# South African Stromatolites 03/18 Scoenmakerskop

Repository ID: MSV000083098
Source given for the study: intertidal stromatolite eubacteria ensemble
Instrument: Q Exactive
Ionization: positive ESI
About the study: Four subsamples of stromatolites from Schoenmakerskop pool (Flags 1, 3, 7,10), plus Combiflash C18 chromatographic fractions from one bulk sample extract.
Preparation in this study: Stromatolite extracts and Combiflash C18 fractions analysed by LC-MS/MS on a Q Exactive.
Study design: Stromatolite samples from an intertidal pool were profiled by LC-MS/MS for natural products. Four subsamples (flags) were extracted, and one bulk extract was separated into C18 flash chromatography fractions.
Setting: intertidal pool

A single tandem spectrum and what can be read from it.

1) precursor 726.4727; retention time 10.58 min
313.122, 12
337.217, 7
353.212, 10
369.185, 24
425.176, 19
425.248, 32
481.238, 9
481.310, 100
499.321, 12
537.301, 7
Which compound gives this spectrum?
Candidate ion formulas, none certain: C46H64NO6+ (score 0.25, explains 90%).
